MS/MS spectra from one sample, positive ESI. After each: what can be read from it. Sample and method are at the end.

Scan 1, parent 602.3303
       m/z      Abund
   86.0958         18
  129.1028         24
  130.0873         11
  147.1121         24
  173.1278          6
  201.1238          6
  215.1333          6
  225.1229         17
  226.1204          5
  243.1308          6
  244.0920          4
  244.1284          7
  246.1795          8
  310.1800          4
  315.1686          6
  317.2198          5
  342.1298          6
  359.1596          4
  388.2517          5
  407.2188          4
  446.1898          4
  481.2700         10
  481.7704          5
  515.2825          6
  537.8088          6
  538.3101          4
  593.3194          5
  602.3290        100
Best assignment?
Fragments with one fitting formula: 147.1121 C6H15N2O2+, 86.0958 C5H12N+. Often a marker: 86.0958 (leucine or isoleucine immonium); isomers are possible. Retention 2.2 min.

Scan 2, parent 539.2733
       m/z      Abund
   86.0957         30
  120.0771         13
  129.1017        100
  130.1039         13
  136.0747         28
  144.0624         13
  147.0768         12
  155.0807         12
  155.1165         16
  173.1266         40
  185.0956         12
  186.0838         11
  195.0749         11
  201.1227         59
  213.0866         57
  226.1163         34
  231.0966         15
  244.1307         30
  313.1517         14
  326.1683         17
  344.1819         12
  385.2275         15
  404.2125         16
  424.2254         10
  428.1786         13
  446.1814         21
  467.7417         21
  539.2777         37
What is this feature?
Fragments with one fitting formula: 86.0957 C5H12N+. Often a marker: 86.0957 (leucine or isoleucine immonium); isomers are possible. Retention 2.2 min.

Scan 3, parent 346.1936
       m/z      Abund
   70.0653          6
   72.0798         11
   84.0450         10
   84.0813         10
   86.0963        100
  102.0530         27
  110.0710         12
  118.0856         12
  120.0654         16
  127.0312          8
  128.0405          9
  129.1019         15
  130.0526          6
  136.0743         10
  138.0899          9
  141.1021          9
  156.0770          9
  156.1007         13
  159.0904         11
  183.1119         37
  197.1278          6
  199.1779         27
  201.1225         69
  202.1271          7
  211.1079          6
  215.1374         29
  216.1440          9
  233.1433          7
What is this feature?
Fragments with one fitting formula: 159.0904 C10H11N2+, 141.1021 C7H13N2O+, 118.0856 C5H12NO2+, 110.0710 C5H8N3+, 86.0963 C5H12N+, 84.0813 C5H10N+, 72.0798 C4H10N+, 70.0653 C4H8N+. Often a marker: 86.0963 (leucine or isoleucine immonium); isomers are possible. Retention 2.2 min.

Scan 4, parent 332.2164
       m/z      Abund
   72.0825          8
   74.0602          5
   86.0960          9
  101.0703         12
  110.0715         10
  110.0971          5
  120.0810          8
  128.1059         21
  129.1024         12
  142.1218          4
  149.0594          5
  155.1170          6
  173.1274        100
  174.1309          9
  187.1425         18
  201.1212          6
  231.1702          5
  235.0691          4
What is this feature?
Likely formula C15H29N3O5 ([M+H]+, ion C15H30N3O5+). Class: Carboxylic acids and derivatives. Confidence 0.98. Retention 2.4 min.
Chance of each structure for C15H29N3O5 [M+H]+: Thr-Val-Ile, CCC(C)C(NC(=O)C(NC(=O)C(N)C(C)O)C(C)C)C(=O)O 19% | Thr-Val-Leu, CC(C)CC(NC(=O)C(NC(=O)C(N)C(C)O)C(C)C)C(=O)O 17% | none of these 64%
Annotated peaks: 74.0602: C3H8NO+ | 86.0960: C5H12N+ | 101.0703: C4H9N2O+ | 110.0715: C5H8N3+ | 110.0971: C7H12N+ | 128.1059: C7H14NO+ | 142.1218: C8H16NO+ | 149.0594: C9H9O2+ | 155.1170: C8H15N2O+ | 173.1274: C8H17N2O2+ | 231.1702: C11H23N2O3+

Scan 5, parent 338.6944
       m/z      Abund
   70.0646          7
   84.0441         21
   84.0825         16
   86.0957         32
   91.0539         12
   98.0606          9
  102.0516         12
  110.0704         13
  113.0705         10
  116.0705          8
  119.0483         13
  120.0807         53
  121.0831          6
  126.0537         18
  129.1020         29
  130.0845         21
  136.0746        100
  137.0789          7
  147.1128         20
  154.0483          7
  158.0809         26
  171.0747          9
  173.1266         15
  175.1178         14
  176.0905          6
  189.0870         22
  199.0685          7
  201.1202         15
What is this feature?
Fragments with one fitting formula: 116.0705 C5H10NO2+, 113.0705 C5H9N2O+, 110.0704 C5H8N3+, 91.0539 C7H7+, 86.0957 C5H12N+, 84.0441 C4H6NO+, 70.0646 C4H8N+. Often a marker: 86.0957 (leucine or isoleucine immonium), 84.0441 (glutamate or glutamine fragment); isomers are possible. Retention 2.4 min.

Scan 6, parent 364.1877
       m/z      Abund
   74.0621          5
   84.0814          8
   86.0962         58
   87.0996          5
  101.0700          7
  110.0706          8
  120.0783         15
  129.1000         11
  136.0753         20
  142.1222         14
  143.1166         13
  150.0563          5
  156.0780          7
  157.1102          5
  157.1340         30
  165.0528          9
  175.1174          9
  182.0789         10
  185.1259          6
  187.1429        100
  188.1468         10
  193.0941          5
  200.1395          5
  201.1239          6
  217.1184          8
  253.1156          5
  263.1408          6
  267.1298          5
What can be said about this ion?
[M+H]+ of C15H29N3O5S; a weak lead is Ile-Thr-Met, CCC(C)C(N)C(=O)NC(C(=O)NC(CCSC)C(=O)O)C(C)O or something close to it. Confidence 0.51. Retention 2.6 min.
Annotated peaks: 84.0814: C5H10N+ | 86.0962: C5H12N+ | 101.0700: C4H9N2O+ | 110.0706: C5H8N3+ | 136.0753: C8H10NO+ | 142.1222: C8H16NO+ | 143.1166: C7H15N2O+ | 157.1340: C8H17N2O+ | 187.1429: C9H19N2O2+ | 200.1395: C9H18N3O2+ | 217.1184: C9H17N2O4+ | 263.1408: C11H23N2O3S+

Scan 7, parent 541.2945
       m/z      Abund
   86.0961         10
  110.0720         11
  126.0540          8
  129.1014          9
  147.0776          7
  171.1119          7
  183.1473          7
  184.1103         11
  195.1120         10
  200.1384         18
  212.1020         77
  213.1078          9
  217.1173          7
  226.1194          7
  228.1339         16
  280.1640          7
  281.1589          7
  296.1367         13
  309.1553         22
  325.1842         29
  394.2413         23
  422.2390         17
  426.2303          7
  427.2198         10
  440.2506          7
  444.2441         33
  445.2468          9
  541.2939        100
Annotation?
Fragments with one fitting formula: 86.0961 C5H12N+. Retention 2.6 min.

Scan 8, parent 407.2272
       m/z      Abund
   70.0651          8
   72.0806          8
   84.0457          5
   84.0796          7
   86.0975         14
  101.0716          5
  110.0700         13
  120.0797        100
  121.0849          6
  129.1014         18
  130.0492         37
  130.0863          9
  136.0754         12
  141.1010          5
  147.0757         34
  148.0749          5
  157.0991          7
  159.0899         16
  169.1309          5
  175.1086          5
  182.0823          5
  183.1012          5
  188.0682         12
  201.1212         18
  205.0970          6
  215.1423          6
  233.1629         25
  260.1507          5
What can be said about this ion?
[M+H]+ of C20H30N4O5; a weak lead is Leu-Phe-Gln, CC(C)CC(N)C(=O)NC(Cc1ccccc1)C(=O)NC(CCC(N)=O)C(=O)O or something close to it. Confidence 0.52. Retention 2.7 min.
Chance of each structure for C20H30N4O5 [M+H]+: Leu-Phe-Gln, CC(C)CC(N)C(=O)NC(Cc1ccccc1)C(=O)NC(CCC(N)=O)C(=O)O 19% | Ile-Phe-Gln, CCC(C)C(N)C(=O)NC(Cc1ccccc1)C(=O)NC(CCC(N)=O)C(=O)O 18% | none of these 63%
Annotated peaks: 70.0651: C4H8N+ | 72.0806: C4H10N+ | 84.0796: C5H10N+ | 101.0716: C4H9N2O+ | 110.0700: C5H8N3+ | 130.0492: C5H8NO3+ | 130.0863: C6H12NO2+ | 136.0754: C8H10NO+ | 141.1010: C7H13N2O+ | 147.0757: C5H11N2O3+ | 148.0749: C9H10NO+ | 183.1012: C10H15O3+ | 205.0970: C11H13N2O2+ | 215.1423: C15H19O+

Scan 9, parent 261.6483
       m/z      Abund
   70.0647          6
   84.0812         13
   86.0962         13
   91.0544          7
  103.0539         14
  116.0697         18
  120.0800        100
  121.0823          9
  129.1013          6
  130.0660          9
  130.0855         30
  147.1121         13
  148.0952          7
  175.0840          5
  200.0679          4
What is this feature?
Unassigned. Retention 2.7 min.

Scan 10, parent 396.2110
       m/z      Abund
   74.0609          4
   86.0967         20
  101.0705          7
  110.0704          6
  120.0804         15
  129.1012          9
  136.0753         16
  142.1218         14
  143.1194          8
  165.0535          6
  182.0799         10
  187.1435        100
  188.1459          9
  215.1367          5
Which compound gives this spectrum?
Likely formula C19H29N3O6 ([M+H]+, ion C19H30N3O6+). Class: Polypeptides. Confidence 0.96. Retention 2.7 min.
Chance of each structure for C19H29N3O6 [M+H]+: Thr-Leu-Tyr, CC(C)CC(NC(=O)C(N)C(C)O)C(=O)NC(Cc1ccc(O)cc1)C(=O)O 27% | Thr-Ile-Tyr, CCC(C)C(NC(=O)C(N)C(C)O)C(=O)NC(Cc1ccc(O)cc1)C(=O)O 11% | none of these 62%
Annotated peaks: 86.0967: C5H12N+ | 101.0705: C4H9N2O+ | 110.0704: C5H8N3+ | 136.0753: C8H10NO+ | 142.1218: C8H16NO+ | 165.0535: C9H9O3+ | 182.0799: C9H12NO3+ | 187.1435: C9H19N2O2+

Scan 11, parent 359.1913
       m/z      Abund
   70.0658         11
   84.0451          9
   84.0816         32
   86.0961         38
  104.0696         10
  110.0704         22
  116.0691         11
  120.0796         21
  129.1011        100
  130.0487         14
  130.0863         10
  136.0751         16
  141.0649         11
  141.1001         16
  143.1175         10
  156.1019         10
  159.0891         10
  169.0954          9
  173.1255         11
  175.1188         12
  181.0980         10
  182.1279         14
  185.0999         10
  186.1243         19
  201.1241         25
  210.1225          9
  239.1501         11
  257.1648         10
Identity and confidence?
Fragments with one fitting formula: 156.1019 C8H14NO2+, 143.1175 C7H15N2O+, 141.0649 C6H9N2O2+, 130.0863 C6H12NO2+, 130.0487 C5H8NO3+, 110.0704 C5H8N3+, 104.0696 C4H10NO2+, 86.0961 C5H12N+. Often a marker: 110.0704 (histidine immonium), 86.0961 (leucine or isoleucine immonium); isomers are possible. Retention 2.8 min.

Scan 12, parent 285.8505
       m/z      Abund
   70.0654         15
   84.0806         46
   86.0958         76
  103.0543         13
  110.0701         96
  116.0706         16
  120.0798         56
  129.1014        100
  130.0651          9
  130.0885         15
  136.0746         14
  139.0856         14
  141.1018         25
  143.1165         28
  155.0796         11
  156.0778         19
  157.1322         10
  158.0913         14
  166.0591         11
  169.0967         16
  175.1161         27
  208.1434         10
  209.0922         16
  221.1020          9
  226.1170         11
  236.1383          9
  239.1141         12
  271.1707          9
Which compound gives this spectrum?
Fragments with one fitting formula: 84.0806 C5H10N+, 70.0654 C4H8N+. Often a marker: 84.0806 (lysine or pipecolate immonium); isomers are possible. Retention 2.8 min.

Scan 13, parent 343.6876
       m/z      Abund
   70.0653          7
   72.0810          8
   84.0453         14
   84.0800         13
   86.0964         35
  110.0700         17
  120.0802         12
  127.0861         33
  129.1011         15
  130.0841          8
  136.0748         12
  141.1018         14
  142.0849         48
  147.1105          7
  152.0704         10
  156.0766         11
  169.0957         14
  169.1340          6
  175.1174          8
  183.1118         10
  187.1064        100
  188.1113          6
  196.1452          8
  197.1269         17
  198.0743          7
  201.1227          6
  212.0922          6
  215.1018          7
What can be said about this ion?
Fragments with one fitting formula: 141.1018 C7H13N2O+, 86.0964 C5H12N+, 84.0800 C5H10N+, 72.0810 C4H10N+, 70.0653 C4H8N+. Often a marker: 86.0964 (leucine or isoleucine immonium); isomers are possible. Retention 2.8 min.

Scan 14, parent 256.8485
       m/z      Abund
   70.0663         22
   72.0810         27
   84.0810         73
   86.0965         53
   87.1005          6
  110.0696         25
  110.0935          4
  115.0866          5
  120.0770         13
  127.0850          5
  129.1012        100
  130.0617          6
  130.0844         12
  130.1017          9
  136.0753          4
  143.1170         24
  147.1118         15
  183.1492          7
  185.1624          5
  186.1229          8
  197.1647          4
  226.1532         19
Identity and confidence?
No annotation. Retention 2.8 min.

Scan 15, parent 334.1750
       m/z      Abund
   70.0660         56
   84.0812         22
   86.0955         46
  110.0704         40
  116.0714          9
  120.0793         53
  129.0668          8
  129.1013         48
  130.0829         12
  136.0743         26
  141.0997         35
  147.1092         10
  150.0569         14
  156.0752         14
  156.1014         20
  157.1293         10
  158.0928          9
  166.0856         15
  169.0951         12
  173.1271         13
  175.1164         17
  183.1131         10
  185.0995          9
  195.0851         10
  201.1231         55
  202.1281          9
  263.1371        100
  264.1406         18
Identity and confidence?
Fragments with one fitting formula: 156.1014 C8H14NO2+, 110.0704 C5H8N3+, 86.0955 C5H12N+, 84.0812 C5H10N+. Often a marker: 110.0704 (histidine immonium), 86.0955 (leucine or isoleucine immonium), 84.0812 (lysine or pipecolate immonium); isomers are possible. Retention 2.9 min.

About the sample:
Source given for the study: food metagenome
Mass spectrometer: maXis
This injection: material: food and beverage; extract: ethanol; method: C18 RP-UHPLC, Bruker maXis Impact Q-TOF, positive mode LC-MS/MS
Study: Global Foodomics dataset 3500
Keywords: food
Accession: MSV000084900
